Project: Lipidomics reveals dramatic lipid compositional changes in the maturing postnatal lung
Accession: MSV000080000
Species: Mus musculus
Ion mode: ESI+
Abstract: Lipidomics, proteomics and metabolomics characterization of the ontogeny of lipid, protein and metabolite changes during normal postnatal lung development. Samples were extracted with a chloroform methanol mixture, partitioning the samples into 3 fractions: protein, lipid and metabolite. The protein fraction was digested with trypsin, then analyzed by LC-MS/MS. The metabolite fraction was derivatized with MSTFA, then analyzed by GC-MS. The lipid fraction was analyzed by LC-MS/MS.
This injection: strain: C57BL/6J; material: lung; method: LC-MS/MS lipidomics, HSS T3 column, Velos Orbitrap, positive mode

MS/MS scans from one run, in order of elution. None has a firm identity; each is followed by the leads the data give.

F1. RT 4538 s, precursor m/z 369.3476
mz: 369.349 | int: 100 | id: C27H45+ (precursor)
mz: 147.116 | int: 66 | id: C11H15+
mz: 161.131 | int: 58 | id: C12H17+
mz: 135.116 | int: 50 | id: C10H15+
mz: 109.100 | int: 39 | id: C8H13+
mz: 95.085 | int: 32 | id: C7H11+
mz: 149.131 | int: 29 | id: C11H17+
mz: 175.147 | int: 26 | id: C13H19+
mz: 215.178 | int: 22 | id: C16H23+
mz: 259.240 | int: 22 | id: C19H31+
mz: 121.100 | int: 19 | id: C9H13+
mz: 123.116 | int: 19 | id: C9H15+
mz: 133.100 | int: 18 | id: C10H13+
mz: 189.162 | int: 18 | id: C14H21+
mz: 107.085 | int: 16 | id: C8H11+
mz: 243.209 | int: 16 | id: C18H27+
mz: 203.178 | int: 14 | id: C15H23+
mz: 163.147 | int: 14 | id: C12H19+
Assignment: [M+H-H2O]+ of C27H46O; a weak lead is Cholesterol, CC(C)CCCC(C)C1CCC2C3CC=C4CC(O)CCC4(C)C3CCC12C or something close to it.
Structure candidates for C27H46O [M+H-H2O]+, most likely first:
- Cholesterol, CC(C)CCCC(C)C1CCC2C3CC=C4CC(O)CCC4(C)C3CCC12C, p=31%
- other, p=69%

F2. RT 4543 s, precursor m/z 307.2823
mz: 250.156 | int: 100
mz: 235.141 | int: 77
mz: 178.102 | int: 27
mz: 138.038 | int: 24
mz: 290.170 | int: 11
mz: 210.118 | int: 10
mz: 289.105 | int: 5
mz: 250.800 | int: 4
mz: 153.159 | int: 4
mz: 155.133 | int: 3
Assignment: Composition C18H35N4+; not identified further. A better scan would help confirm this. Some main peaks are unassigned, so the spectrum may be mixed.

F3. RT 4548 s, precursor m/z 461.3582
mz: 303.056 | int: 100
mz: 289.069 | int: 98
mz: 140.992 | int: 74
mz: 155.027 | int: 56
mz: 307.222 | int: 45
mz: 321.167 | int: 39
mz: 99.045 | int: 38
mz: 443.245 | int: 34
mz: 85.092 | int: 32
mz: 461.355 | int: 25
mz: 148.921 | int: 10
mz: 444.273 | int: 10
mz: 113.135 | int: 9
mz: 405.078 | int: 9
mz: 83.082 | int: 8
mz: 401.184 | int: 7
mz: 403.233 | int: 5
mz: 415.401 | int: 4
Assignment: Tentative composition C29H49O4+. A better scan would help confirm this. Some main peaks are unassigned, so the spectrum may be mixed.

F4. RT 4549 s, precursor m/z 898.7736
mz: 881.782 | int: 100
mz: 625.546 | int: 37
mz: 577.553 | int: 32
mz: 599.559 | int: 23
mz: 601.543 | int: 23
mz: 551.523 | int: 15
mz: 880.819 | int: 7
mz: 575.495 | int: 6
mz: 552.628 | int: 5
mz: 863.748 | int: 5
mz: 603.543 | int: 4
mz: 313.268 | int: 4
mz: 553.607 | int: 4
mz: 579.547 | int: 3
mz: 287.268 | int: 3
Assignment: Tentative composition C57H104NO6+.

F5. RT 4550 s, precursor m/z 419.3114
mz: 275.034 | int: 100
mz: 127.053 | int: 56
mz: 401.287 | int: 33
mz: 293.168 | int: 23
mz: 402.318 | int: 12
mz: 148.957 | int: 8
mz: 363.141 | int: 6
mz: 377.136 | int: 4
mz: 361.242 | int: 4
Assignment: Tentative composition C26H43O4+. A better scan would help confirm this. Some main peaks are unassigned, so the spectrum may be mixed.

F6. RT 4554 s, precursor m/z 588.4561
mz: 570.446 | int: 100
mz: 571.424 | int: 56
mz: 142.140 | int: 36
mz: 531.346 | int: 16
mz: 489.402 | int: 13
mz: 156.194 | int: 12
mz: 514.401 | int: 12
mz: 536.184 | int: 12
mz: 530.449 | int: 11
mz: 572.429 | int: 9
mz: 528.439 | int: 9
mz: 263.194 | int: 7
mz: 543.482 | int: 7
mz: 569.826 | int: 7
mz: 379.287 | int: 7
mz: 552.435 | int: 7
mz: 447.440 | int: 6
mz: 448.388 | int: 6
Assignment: Tentative composition C36H62NO5+. A better scan would help confirm this.

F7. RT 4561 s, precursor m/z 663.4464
mz: 495.262 | int: 100 | id: C30H40O4P+
mz: 551.324 | int: 51 | id: C34H48O4P+
mz: 439.199 | int: 15 | id: C26H32O4P+
mz: 607.386 | int: 10 | id: C38H56O4P+ loss of C4H8
Assignment: Likely Tris(2,4-di-tert-butylphenyl)phosphate, CC(C)(C)c1ccc(OP(=O)(Oc2ccc(C(C)(C)C)cc2C(C)(C)C)Oc2ccc(C(C)(C)C)cc2C(C)(C)C)c(C(C)(C)C)c1 or a close isomer (C42H63O4P, [M+H]+).
Structure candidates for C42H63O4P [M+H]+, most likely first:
- Tris(2,4-di-tert-butylphenyl)phosphate, CC(C)(C)c1ccc(OP(=O)(Oc2ccc(C(C)(C)C)cc2C(C)(C)C)Oc2ccc(C(C)(C)C)cc2C(C)(C)C)c(C(C)(C)C)c1, p=40%
- tris(3,5-ditert-butylphenyl) phosphate, CC(C)(C)c1cc(OP(=O)(Oc2cc(C(C)(C)C)cc(C(C)(C)C)c2)Oc2cc(C(C)(C)C)cc(C(C)(C)C)c2)cc(C(C)(C)C)c1, p=4%
- other, p=56%

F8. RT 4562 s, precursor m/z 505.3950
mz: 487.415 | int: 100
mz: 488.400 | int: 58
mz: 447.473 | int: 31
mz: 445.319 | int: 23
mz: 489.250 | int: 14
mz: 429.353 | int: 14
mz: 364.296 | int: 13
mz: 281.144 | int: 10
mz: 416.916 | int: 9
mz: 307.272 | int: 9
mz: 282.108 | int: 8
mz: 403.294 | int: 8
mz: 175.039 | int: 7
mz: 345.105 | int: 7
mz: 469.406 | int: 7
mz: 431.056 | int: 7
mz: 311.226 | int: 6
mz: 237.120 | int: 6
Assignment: Tentative composition C30H53N2O4+. A better scan would help confirm this.

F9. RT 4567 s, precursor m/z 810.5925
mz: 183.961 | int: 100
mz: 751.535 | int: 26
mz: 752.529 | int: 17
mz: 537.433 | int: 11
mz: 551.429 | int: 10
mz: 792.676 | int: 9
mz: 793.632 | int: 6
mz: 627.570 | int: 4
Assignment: Tentative composition C46H85NO8P+. Some main peaks are unassigned, so the spectrum may be mixed.

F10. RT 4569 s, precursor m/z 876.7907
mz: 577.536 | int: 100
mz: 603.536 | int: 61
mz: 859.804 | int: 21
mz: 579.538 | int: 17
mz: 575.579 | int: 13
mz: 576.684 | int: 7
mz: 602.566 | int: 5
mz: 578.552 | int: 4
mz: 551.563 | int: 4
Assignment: Composition C55H106NO6+; not identified further. A better scan would help confirm this.

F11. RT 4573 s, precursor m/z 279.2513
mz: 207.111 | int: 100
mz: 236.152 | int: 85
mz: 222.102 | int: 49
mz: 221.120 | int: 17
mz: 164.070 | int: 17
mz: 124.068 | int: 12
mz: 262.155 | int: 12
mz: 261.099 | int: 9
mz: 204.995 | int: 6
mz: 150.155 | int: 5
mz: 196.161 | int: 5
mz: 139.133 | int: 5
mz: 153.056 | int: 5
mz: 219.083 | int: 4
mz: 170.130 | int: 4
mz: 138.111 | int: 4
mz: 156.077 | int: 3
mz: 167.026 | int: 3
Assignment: Tentative composition C16H31N4+. A better scan would help confirm this. Some main peaks are unassigned, so the spectrum may be mixed.

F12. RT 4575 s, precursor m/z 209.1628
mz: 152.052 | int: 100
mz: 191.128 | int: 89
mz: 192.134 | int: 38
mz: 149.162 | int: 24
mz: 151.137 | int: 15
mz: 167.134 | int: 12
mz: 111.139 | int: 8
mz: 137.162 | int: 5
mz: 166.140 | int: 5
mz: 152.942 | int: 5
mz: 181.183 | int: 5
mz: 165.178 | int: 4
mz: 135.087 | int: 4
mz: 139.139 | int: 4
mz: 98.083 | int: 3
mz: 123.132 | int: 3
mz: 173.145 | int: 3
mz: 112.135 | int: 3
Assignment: Composition C12H21N2O+; not identified further. A better scan would help confirm this. Some main peaks are unassigned, so the spectrum may be mixed.

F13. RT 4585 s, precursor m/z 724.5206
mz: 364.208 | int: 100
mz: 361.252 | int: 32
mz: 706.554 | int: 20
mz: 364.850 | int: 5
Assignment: Composition C41H75NO7P+; not identified further. A better scan would help confirm this.

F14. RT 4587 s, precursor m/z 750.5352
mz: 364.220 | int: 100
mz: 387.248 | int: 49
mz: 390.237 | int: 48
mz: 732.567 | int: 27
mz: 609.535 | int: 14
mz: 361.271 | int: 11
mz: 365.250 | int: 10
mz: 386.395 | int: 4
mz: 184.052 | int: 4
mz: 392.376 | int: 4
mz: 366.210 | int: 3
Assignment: Tentative composition C43H77NO7P+.

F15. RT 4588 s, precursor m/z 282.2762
mz: 282.277 | int: 100 | id: C18H36NO+ (precursor)
mz: 247.240 | int: 33 | id: C18H31+ loss of H2O + NH3
mz: 265.251 | int: 30 | id: C18H33O+ loss of NH3
mz: 97.101 | int: 15 | id: C7H13+
mz: 199.142 | int: 15
mz: 135.116 | int: 13 | id: C10H15+
mz: 114.091 | int: 11 | id: C6H12NO+
mz: 111.116 | int: 11 | id: C8H15+
mz: 149.131 | int: 11 | id: C11H17+
mz: 95.085 | int: 10 | id: C7H11+
mz: 128.106 | int: 9 | id: C7H14NO+
mz: 213.158 | int: 9
mz: 121.100 | int: 9 | id: C9H13+
mz: 109.100 | int: 8 | id: C8H13+
mz: 163.147 | int: 7
mz: 142.122 | int: 7 | id: C8H16NO+
mz: 100.075 | int: 6 | id: C5H10NO+
mz: 125.095 | int: 6 | id: C8H13O+
Assignment: Tentatively the lipid FA 18:1 amide (C18H35NO, [M+H]+).

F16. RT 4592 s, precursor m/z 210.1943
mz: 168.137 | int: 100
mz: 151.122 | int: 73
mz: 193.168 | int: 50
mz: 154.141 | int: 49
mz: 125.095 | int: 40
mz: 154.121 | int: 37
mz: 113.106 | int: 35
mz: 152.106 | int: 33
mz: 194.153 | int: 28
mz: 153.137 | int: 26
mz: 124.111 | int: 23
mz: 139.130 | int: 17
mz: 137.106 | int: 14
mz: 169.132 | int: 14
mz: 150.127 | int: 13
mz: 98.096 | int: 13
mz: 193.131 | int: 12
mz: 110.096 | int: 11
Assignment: Composition C12H24N3+; not identified further. A better scan would help confirm this.

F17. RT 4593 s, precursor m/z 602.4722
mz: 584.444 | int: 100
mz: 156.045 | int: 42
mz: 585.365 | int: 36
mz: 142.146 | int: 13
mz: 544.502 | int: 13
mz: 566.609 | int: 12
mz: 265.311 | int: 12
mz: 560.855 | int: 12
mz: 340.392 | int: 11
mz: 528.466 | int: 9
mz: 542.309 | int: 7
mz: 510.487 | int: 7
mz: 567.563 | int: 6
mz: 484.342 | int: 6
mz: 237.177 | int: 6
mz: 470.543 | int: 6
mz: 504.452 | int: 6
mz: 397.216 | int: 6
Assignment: Tentative composition C37H64NO5+. A better scan would help confirm this.

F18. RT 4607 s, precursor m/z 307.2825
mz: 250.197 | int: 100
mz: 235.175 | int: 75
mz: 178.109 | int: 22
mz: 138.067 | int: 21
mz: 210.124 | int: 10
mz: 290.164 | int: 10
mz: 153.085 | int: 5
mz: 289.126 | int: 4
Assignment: Composition C18H35N4+; not identified further. A better scan would help confirm this. Some main peaks are unassigned, so the spectrum may be mixed.

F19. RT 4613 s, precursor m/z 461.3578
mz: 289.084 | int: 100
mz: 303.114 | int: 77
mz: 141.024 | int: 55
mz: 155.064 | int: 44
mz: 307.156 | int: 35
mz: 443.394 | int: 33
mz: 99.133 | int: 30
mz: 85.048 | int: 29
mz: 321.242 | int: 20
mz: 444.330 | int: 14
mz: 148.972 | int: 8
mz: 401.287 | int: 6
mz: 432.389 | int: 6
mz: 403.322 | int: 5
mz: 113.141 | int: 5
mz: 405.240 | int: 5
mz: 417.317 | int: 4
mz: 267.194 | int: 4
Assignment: Tentative composition C29H49O4+. A better scan would help confirm this. Some main peaks are unassigned, so the spectrum may be mixed.

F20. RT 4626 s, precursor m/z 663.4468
mz: 495.262 | int: 100 | id: C30H40O4P+
mz: 551.324 | int: 61 | id: C34H48O4P+
mz: 607.385 | int: 15 | id: C38H56O4P+ loss of C4H8
mz: 439.199 | int: 15 | id: C26H32O4P+
Assignment: Likely Tris(2,4-di-tert-butylphenyl)phosphate, CC(C)(C)c1ccc(OP(=O)(Oc2ccc(C(C)(C)C)cc2C(C)(C)C)Oc2ccc(C(C)(C)C)cc2C(C)(C)C)c(C(C)(C)C)c1 or a close isomer (C42H63O4P, [M+H]+).
Structure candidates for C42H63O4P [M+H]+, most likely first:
- Tris(2,4-di-tert-butylphenyl)phosphate, CC(C)(C)c1ccc(OP(=O)(Oc2ccc(C(C)(C)C)cc2C(C)(C)C)Oc2ccc(C(C)(C)C)cc2C(C)(C)C)c(C(C)(C)C)c1, p=40%
- tris(3,5-ditert-butylphenyl) phosphate, CC(C)(C)c1cc(OP(=O)(Oc2cc(C(C)(C)C)cc(C(C)(C)C)c2)Oc2cc(C(C)(C)C)cc(C(C)(C)C)c2)cc(C(C)(C)C)c1, p=4%
- other, p=56%

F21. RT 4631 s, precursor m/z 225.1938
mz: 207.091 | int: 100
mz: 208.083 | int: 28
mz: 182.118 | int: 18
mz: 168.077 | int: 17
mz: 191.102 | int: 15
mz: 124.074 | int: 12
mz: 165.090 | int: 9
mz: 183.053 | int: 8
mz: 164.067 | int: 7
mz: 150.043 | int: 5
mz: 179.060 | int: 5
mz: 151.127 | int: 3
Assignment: Composition C13H25N2O+; not identified further. A better scan would help confirm this. Some main peaks are unassigned, so the spectrum may be mixed.

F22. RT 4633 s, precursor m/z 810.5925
mz: 183.975 | int: 100
mz: 751.552 | int: 41
mz: 752.634 | int: 18
mz: 537.463 | int: 11
mz: 792.660 | int: 7
mz: 627.628 | int: 7
mz: 551.609 | int: 6 | id: C38H79O+
mz: 750.628 | int: 4
mz: 793.686 | int: 4
mz: 669.630 | int: 3
Assignment: Tentative composition C46H85NO8P+.

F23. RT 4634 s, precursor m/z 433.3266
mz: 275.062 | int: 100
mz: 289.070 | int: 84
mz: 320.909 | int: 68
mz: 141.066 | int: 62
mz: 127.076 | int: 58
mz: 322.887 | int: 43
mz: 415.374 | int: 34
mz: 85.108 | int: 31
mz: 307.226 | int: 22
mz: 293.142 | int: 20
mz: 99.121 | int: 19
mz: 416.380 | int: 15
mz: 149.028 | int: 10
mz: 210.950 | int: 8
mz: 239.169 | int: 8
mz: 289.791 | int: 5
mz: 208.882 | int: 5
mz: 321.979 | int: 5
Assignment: Tentative composition C27H45O4+. A better scan would help confirm this. Some main peaks are unassigned, so the spectrum may be mixed.

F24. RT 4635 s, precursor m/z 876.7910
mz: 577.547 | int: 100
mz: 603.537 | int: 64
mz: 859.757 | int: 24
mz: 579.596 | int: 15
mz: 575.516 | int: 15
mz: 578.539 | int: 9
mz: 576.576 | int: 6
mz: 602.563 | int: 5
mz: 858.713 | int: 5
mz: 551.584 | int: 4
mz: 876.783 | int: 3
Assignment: Composition C55H106NO6+; not identified further.

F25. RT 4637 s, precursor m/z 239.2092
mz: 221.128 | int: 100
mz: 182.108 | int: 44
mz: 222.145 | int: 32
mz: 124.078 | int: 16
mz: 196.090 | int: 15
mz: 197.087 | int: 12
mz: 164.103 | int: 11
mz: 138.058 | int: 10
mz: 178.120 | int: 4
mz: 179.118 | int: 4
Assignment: Composition C14H27N2O+; not identified further. A better scan would help confirm this. Some main peaks are unassigned, so the spectrum may be mixed.
